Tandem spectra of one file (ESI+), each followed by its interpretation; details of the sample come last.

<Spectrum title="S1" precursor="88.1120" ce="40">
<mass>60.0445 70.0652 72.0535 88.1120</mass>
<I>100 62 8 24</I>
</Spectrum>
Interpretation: The ion is C5H14N+. The spectrum may be mixed. Retention time: 11.1 min.

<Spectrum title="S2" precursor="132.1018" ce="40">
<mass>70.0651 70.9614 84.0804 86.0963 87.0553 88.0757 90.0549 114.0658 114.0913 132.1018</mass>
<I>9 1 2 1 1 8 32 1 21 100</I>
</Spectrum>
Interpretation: Tentatively 4-(2-Hydroxyethyl)morpholine, OCCN1CCOCC1 or a related isomer (C6H13NO2, [M+H]+). Retention time: 11.1 min.
Possible structures for C6H13NO2 [M+H]+ (probability): 4-(2-Hydroxyethyl)morpholine, OCCN1CCOCC1 52% | other 48%
Fragment ions: 70.0651 = C4H8N+ loss of C2H6O2 | 84.0804 = C5H10N+ loss of CH4O2 | 88.0757 = C4H10NO+ loss of C2H4O | 90.0549 = C3H8NO2+ loss of C3H6 | 114.0913 = C6H12NO+ loss of H2O | 132.1018 = C6H14NO2+ (precursor)

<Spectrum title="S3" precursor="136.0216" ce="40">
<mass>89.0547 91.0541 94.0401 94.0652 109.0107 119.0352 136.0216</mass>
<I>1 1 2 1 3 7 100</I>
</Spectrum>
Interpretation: Ion formula probably C7H6NS+. The spectrum may be mixed. Retention time: 11.2 min.

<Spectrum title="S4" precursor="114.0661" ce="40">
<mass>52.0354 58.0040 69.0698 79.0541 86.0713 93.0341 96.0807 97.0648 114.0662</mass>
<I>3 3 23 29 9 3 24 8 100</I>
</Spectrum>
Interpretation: The ion is C4H8N3O+. Another ion of the same compound would help confirm this. The spectrum may be mixed. Retention time: 11.2 min.

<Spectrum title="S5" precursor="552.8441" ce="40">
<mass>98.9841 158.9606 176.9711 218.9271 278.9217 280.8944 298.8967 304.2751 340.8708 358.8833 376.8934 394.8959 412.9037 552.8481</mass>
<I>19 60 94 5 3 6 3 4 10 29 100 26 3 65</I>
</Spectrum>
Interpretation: Likely inorganic or metal-containing ion. Retention time: 11.2 min.

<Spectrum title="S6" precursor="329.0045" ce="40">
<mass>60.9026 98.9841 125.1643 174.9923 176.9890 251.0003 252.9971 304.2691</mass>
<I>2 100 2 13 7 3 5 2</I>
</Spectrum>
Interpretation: Ion formula probably C9H19Cl3O4P+. The selected precursor is its M+2 isotope peak. Retention time: 11.2 min.

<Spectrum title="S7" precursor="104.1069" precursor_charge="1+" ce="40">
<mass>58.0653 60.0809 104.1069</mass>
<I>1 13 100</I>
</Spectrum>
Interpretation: [M]+ of C5H14NO; best candidate, uncertain: Choline, C[N+](C)(C)CCO. Class: Organonitrogen compounds. Retention time: 11.4 min.
Possible structures for C5H14NO [M]+ (probability): Choline, C[N+](C)(C)CCO 58% | other 42%
Fragment ions: 58.0653 = C3H8N+ loss of C2H6O | 60.0809 = C3H10N+ loss of C2H4O | 104.1069 = C5H14NO+ (precursor)

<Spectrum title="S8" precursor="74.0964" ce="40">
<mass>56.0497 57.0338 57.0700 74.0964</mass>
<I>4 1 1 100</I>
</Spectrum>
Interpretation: Ion formula probably C4H12N+. Possibly formed in the source. Retention time: 11.5 min.

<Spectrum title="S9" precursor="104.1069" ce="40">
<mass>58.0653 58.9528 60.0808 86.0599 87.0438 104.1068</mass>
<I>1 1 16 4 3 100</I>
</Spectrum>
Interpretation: [M]+ of C5H14NO; best candidate, uncertain: Choline, C[N+](C)(C)CCO. Class: Organonitrogen compounds. The spectrum may be mixed. Retention time: 11.6 min.
Possible structures for C5H14NO [M]+ (probability): Choline, C[N+](C)(C)CCO 56% | other 44%
Fragment ions: 58.0653 = C3H8N+ loss of C2H6O | 60.0808 = C3H10N+ loss of C2H4O | 104.1068 = C5H14NO+ (precursor)

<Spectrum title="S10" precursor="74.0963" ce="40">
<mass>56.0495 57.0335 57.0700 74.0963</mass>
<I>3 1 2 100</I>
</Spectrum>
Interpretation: Ion formula probably C4H12N+. Retention time: 11.6 min.

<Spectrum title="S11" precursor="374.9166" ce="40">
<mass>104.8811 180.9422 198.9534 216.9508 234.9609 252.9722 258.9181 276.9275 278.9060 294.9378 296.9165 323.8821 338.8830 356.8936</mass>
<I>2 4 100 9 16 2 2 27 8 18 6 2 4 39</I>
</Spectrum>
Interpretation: Likely inorganic or metal-containing ion. Retention time: 11.7 min.

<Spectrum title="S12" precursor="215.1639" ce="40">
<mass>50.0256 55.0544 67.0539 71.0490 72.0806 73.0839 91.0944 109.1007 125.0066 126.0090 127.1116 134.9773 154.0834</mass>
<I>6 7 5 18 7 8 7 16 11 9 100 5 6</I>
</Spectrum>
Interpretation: Ion C12H23O3+, likely [M+H]+ of C12H22O3; structure open. A better scan would help confirm this. Retention time: 11.7 min.
Fragment ions: 55.0544 = C4H7+ | 67.0539 = C5H7+ | 71.0490 = C4H7O+ | 109.1007 = C8H13+ | 127.1116 = C8H15O+ loss of C4H8O2

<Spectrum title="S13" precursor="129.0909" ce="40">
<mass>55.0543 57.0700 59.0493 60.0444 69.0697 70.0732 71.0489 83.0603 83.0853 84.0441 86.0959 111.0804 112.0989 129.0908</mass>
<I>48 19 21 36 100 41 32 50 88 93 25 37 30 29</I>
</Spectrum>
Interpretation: Losses from the precursor: H2O to 111.0804, CH2O2 to 83.0853, C2H4O2 to 69.0697. Fragments with one fitting formula: 111.0804 C7H11O+, 84.0441 C4H6NO+, 83.0853 C6H11+, 83.0603 C4H7N2+, 71.0489 C4H7O+, 69.0697 C5H9+, 60.0444 C2H6NO+, 59.0493 C3H7O+, 57.0700 C4H9+, 55.0543 C4H7+. No formula scored well. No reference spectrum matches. The spectrum may be mixed. Retention time: 11.8 min.

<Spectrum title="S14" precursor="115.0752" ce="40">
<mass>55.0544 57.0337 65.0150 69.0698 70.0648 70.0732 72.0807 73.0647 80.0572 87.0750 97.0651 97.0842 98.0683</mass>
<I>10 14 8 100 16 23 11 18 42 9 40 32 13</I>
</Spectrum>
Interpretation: Losses from the precursor: H2O to 97.0651, CH2O2 to 69.0698. Fragments with one fitting formula: 97.0651 C6H9O+, 73.0647 C4H9O+, 70.0648 C4H8N+, 69.0698 C5H9+, 57.0337 C3H5O+, 55.0544 C4H7+. No formula scored well. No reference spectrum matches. The spectrum may be mixed. Retention time: 11.8 min.

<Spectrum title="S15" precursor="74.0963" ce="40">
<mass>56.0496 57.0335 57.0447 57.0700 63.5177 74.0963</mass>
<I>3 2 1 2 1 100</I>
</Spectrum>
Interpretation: Ion formula probably C4H12N+. Retention time: 11.8 min.

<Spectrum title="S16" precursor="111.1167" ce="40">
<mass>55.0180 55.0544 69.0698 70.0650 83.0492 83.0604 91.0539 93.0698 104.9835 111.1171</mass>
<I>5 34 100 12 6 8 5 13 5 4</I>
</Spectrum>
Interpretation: Losses from the precursor: C3H6 to 69.0698, C4H8 to 55.0544. Fragments with one fitting formula: 69.0698 C5H9+, 55.0544 C4H7+. No formula scored well. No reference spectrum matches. Retention time: 11.8 min.

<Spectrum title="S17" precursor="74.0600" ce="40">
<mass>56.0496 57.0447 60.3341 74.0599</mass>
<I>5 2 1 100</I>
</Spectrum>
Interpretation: Ion C3H8NO+, likely [M+H]+ of C3H7NO; structure open. The spectrum may be mixed. Retention time: 11.8 min.
Possible structures for C3H7NO [M+H]+ (probability): N-Methylacetamide, CNC(C)=O 9% | Dimethylformamide, CN(C)C=O 8% | Oxazolidine, C1COCN1 5% | Acetone oxime, CC(C)=NO 5% | Propanamide, CCC(N)=O 4% | other 69%
Fragment ions: 56.0496 = C3H6N+ loss of H2O | 74.0599 = C3H8NO+ (precursor)

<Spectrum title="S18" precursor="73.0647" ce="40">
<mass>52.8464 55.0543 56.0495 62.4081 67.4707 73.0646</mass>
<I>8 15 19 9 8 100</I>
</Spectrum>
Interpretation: Ion C4H9O+, likely [M+H]+ of C4H8O; structure open. Retention time: 11.8 min.

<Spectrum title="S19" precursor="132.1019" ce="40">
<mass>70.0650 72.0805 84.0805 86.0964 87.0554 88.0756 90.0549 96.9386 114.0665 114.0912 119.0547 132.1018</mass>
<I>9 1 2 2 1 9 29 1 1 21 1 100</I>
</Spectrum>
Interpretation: Tentatively 4-(2-Hydroxyethyl)morpholine, OCCN1CCOCC1 or a related isomer (C6H13NO2, [M+H]+). Retention time: 11.9 min.
Possible structures for C6H13NO2 [M+H]+ (probability): 4-(2-Hydroxyethyl)morpholine, OCCN1CCOCC1 52% | other 48%
Fragment ions: 70.0650 = C4H8N+ loss of C2H6O2 | 84.0805 = C5H10N+ loss of CH4O2 | 86.0964 = C5H12N+ loss of CH2O2 | 88.0756 = C4H10NO+ loss of C2H4O | 90.0549 = C3H8NO2+ loss of C3H6 | 114.0912 = C6H12NO+ loss of H2O | 132.1018 = C6H14NO2+ (precursor)

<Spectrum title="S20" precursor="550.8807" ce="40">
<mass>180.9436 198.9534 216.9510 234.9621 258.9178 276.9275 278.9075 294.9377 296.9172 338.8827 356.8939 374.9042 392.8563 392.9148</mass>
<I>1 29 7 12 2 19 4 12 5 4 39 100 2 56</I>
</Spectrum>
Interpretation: Likely inorganic or metal-containing ion. The spectrum may be mixed. Retention time: 11.9 min.

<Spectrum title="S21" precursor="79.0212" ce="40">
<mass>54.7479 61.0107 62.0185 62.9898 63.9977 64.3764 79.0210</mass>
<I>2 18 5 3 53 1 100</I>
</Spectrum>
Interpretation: [M+H]+ of C2H6OS; best candidate, uncertain: Dimethyl sulfoxide, C[S+](C)[O-]. Retention time: 11.9 min.
Possible structures for C2H6OS [M+H]+ (probability): Dimethyl sulfoxide, C[S+](C)[O-] 65% | other 35%
Fragment ions: 61.0107 = C2H5S+ loss of H2O | 62.9898 = CH3OS+ loss of CH4 | 79.0210 = C2H7OS+ (precursor)

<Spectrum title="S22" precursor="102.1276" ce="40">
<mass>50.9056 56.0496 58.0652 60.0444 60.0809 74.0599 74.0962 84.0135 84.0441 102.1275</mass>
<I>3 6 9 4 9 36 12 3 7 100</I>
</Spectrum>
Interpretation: Ion C6H16N+, likely [M+H]+ of C6H15N; structure open. The spectrum may be mixed. Retention time: 11.9 min.

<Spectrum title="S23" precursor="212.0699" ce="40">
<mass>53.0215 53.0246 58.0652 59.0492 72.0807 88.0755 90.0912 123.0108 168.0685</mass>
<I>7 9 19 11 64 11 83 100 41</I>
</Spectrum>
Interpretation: Fragments with one fitting formula: 90.0912 C4H12NO+, 88.0755 C4H10NO+, 72.0807 C4H10N+, 59.0492 C3H7O+, 58.0652 C3H8N+. No formula scored well. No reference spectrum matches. The spectrum may be mixed. Retention time: 12.0 min.

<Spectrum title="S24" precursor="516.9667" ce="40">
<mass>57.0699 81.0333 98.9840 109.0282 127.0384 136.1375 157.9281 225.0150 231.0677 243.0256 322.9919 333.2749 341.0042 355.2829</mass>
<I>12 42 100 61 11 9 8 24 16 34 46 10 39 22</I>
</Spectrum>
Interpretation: Fragments with one fitting formula: 127.0384 C6H7O3+, 109.0282 C6H5O2+, 81.0333 C5H5O+, 57.0699 C4H9+. No formula scored well. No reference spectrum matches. Retention time: 12.0 min.

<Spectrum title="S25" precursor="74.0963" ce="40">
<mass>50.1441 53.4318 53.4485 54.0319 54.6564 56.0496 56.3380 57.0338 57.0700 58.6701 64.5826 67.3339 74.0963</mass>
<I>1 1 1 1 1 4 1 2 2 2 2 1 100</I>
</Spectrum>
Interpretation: The ion is C4H12N+. Retention time: 12.2 min.

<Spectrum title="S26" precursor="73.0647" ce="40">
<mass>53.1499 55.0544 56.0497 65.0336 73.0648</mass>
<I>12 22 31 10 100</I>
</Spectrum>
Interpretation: Ion C4H9O+, likely [M+H]+ of C4H8O; structure open. Retention time: 12.2 min.

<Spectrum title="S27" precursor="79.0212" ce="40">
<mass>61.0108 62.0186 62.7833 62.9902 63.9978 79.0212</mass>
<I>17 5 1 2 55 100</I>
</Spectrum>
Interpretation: [M+H]+ of C2H6OS; best candidate, uncertain: Dimethyl sulfoxide, C[S+](C)[O-]. Retention time: 12.3 min.
Possible structures for C2H6OS [M+H]+ (probability): Dimethyl sulfoxide, C[S+](C)[O-] 65% | other 35%
Fragment ions: 61.0108 = C2H5S+ loss of H2O | 62.9902 = CH3OS+ loss of CH4 | 79.0212 = C2H7OS+ (precursor)

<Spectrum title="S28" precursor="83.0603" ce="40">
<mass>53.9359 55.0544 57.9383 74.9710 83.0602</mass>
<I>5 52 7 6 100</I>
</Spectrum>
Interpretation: The ion is C4H7N2+. Retention time: 12.3 min.

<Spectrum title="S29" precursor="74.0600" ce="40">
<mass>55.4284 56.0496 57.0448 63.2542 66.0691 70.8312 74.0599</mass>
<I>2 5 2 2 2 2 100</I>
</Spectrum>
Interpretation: Ion C3H8NO+, likely [M+H]+ of C3H7NO; structure open. The spectrum may be mixed. Retention time: 12.3 min.

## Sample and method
Mass spectrometer: Thermo Q Exactive HF-X Orbitrap
Study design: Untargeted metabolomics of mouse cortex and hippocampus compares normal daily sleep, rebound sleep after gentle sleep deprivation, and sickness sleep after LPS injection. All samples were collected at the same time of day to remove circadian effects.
Run details: run type: pooled QC; method: data-dependent MS/MS, positive mode; material: Brain; chromatography: HILIC; SeQuant ZIC- pHILIC (150 x 2.1mm,5um)
Dataset: Balancing brain metabolic states during sickness and recovery sleep
